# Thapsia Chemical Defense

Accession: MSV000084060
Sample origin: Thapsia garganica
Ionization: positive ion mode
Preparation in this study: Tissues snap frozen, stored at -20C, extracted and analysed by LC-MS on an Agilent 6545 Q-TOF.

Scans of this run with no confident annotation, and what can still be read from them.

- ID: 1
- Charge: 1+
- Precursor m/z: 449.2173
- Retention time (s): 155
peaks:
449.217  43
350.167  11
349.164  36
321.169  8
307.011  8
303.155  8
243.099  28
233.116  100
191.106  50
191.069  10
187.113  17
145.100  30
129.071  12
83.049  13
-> Best ion formula, uncertain: C24H33O8+. Estimated probability 0.82.
Peaks: m/z 83.049 C5H7O+; m/z 145.100 C11H13+; m/z 191.069 C11H11O3+; m/z 191.106 C12H15O2+; m/z 233.116 C14H17O3+; m/z 321.169 C18H25O5+; m/z 349.164 C19H25O6+; m/z 449.217 C24H33O8+ (precursor)

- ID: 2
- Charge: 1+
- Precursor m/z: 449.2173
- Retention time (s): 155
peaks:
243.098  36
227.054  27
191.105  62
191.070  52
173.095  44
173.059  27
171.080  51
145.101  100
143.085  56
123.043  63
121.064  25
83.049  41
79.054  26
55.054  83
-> Best ion formula, uncertain: C24H33O8+. Estimated probability 0.83.
Peaks: m/z 55.054 C4H7+; m/z 79.054 C6H7+; m/z 83.049 C5H7O+; m/z 121.064 C8H9O+; m/z 123.043 C7H7O2+; m/z 143.085 C11H11+; m/z 145.101 C11H13+; m/z 171.080 C12H11O+; m/z 173.059 C11H9O2+; m/z 173.095 C12H13O+; m/z 191.070 C11H11O3+; m/z 191.105 C12H15O2+; m/z 227.054 C10H11O6+

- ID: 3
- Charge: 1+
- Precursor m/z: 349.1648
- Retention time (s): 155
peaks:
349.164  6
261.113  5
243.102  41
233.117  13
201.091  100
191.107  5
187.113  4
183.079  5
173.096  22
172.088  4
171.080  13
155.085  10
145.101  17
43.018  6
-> C19H25O6+; most likely C19H24O6 as [M+H]+. No structure assigned. Estimated probability 0.74.
Peaks: m/z 43.018 C2H3O+; m/z 145.101 C11H13+; m/z 155.085 C12H11+; m/z 171.080 C12H11O+; m/z 173.096 C12H13O+; m/z 183.079 C13H11O+; m/z 191.107 C12H15O2+; m/z 201.091 C13H13O2+; m/z 233.117 C14H17O3+; m/z 243.102 C15H15O3+; m/z 261.113 C15H17O4+ (loss of C4H8O2); m/z 349.164 C19H25O6+ (precursor)
